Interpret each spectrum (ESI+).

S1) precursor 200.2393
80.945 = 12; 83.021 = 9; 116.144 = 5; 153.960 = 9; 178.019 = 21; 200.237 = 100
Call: Best ion formula, uncertain: C13H30N+. A better scan would help confirm this. Observed at 3.4 min.

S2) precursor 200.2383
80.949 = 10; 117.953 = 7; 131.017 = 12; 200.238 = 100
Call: Best ion formula, uncertain: C13H30N+. A better scan would help confirm this. Observed at 3.5 min.

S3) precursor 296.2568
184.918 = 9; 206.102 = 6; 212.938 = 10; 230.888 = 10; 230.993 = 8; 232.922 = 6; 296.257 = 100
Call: Best ion formula, uncertain: C16H35NNaO2+. This ion alone may not settle the call. Observed at 3.7 min.

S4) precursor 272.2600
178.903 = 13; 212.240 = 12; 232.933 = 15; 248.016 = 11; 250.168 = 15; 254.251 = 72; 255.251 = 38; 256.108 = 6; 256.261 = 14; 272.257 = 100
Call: Best ion formula, uncertain: C16H34NO2+. A better scan would help confirm this. Observed at 3.8 min.

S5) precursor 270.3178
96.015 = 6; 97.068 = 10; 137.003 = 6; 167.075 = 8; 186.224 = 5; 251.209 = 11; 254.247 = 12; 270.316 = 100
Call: Best ion formula, uncertain: C18H40N+. A better scan would help confirm this. Observed at 4.1 min.

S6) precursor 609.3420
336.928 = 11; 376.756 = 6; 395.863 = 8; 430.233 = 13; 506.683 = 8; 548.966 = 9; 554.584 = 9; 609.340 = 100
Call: The ion is C34H50NaO8+. This ion alone may not settle the call. Observed at 4.9 min.

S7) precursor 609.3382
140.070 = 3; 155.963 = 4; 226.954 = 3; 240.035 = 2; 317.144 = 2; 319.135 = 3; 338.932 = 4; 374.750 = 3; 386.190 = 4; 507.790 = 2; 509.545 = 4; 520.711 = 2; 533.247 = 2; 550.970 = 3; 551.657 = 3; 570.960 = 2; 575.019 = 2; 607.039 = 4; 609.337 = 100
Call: The ion is C34H50NaO8+. This ion alone may not settle the call. Observed at 4.9 min.

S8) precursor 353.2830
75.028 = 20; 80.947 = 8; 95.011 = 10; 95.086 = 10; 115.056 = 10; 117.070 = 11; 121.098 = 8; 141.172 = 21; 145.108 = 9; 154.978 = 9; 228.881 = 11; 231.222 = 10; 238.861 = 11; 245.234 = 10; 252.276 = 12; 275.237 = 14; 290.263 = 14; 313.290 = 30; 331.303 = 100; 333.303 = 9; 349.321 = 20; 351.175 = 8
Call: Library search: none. No formula scored well. Neutral losses: C6H6 to 275.237. Low-mass fragments fit 117.070 C9H9+, 95.086 C7H11+. Observed at 4.9 min.

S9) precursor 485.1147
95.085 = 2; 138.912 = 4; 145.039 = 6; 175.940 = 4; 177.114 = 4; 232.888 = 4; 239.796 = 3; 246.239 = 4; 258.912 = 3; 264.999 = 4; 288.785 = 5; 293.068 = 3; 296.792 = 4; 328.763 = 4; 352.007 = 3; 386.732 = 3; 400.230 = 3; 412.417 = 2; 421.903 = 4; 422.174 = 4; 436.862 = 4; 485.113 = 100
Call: Best ion formula, uncertain: C23H21F3N2NaO3S+. This ion alone may not settle the call. Observed at 5.1 min.

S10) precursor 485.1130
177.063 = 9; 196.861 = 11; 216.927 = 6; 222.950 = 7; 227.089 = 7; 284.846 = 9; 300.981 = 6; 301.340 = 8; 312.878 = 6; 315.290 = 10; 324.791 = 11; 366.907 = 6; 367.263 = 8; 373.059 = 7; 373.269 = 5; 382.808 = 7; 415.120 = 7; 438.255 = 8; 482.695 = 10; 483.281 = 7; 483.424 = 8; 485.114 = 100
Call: Best ion formula, uncertain: C23H21F3N2NaO3S+. This ion alone may not settle the call. Observed at 5.1 min.

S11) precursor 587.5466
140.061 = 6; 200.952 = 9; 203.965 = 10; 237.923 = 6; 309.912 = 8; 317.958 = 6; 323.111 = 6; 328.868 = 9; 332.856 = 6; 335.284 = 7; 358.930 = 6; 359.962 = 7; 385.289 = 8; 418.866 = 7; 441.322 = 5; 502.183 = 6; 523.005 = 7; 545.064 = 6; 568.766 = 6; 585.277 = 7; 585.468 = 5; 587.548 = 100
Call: Best ion formula, uncertain: C36H72N2NaO2+. This ion alone may not settle the call. Observed at 5.2 min.

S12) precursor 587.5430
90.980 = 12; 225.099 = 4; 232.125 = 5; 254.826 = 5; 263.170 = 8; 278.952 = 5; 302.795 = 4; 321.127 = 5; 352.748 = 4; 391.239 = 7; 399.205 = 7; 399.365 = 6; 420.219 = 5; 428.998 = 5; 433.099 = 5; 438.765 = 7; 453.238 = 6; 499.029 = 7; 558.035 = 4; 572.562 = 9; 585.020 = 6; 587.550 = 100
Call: Best ion formula, uncertain: C36H72N2NaO2+. This ion alone may not settle the call. Observed at 5.2 min.

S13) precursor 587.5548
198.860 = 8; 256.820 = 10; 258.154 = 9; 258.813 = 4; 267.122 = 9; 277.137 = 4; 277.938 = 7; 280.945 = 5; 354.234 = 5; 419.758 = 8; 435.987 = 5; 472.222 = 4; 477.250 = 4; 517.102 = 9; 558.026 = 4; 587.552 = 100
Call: Best ion formula, uncertain: C36H72N2NaO2+. This ion alone may not settle the call. Observed at 5.2 min.

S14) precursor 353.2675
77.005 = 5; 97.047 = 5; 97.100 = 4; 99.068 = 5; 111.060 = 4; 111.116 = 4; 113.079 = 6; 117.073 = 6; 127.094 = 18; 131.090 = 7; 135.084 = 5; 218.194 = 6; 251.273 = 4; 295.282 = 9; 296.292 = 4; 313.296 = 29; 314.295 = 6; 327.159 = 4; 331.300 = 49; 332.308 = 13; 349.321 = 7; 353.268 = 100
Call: Best ion formula, uncertain: C19H38NaO4+. This ion alone may not settle the call. Much of the strong signal is not assigned to this ion. Observed at 5.2 min.

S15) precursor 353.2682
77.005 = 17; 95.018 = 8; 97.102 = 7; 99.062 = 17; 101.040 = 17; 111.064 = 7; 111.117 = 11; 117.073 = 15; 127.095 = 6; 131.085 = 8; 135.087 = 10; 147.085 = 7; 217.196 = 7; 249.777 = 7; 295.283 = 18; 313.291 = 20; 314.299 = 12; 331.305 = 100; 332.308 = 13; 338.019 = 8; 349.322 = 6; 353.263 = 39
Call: Best ion formula, uncertain: C19H38NaO4+. This ion alone may not settle the call. Much of the strong signal is not assigned to this ion. Observed at 5.2 min.

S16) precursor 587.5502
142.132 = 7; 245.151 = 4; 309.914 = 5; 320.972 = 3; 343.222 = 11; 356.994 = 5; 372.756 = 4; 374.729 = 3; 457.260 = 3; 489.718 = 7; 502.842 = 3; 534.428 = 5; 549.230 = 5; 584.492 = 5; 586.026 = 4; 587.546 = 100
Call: The ion is C36H72N2NaO2+. This ion alone may not settle the call. Observed at 5.2 min.

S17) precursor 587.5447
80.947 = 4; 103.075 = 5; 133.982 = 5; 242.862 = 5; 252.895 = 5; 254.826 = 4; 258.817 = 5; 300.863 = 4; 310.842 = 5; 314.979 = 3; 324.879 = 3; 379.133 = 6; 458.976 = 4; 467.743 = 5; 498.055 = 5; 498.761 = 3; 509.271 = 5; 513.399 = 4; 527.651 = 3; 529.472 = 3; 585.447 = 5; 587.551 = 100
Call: The ion is C36H72N2NaO2+. This ion alone may not settle the call. Observed at 5.3 min.

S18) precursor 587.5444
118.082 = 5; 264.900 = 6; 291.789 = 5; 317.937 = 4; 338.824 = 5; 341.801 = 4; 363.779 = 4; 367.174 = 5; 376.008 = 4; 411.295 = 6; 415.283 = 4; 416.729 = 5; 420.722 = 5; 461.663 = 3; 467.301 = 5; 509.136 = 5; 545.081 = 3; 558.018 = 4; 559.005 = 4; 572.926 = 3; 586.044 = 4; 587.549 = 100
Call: The ion is C36H72N2NaO2+. This ion alone may not settle the call. Observed at 5.3 min.

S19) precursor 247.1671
113.058 = 16; 118.978 = 11; 124.087 = 100 [C6H10N3+]; 125.088 = 12; 133.980 = 12; 182.117 = 12; 189.111 = 8 [C10H13N4+ loss of C2H6N2]; 190.114 = 6; 203.142 = 18; 212.140 = 6; 212.220 = 5
Call: Best ion formula, uncertain: C12H19N6+. A better scan would help confirm this. Confidence 0.83. Observed at 5.3 min.

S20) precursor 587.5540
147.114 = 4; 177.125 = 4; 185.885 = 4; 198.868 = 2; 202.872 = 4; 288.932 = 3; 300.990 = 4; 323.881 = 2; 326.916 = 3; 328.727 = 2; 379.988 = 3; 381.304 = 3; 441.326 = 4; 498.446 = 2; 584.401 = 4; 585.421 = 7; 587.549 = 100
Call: Best ion formula, uncertain: C36H72N2NaO2+. This ion alone may not settle the call. Observed at 5.4 min.

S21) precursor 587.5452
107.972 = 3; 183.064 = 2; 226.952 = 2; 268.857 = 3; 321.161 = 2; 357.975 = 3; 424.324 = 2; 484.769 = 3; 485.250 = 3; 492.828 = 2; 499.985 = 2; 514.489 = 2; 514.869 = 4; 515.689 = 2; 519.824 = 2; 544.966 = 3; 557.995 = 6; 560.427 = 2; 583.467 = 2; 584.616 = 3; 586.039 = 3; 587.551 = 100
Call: The ion is C36H72N2NaO2+. This ion alone may not settle the call. Observed at 5.5 min.

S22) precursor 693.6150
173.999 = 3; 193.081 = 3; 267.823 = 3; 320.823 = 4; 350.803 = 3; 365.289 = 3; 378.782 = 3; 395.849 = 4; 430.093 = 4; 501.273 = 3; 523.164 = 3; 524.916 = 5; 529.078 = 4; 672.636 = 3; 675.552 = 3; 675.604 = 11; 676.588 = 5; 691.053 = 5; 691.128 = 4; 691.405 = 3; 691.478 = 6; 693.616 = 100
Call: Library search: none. No formula scored well. Neutral losses: NH3 to 676.588, H2O to 675.604. Observed at 5.5 min.

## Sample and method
Acquired on: maXis
Run type: blank
Data set: DrugMetabolism
MassIVE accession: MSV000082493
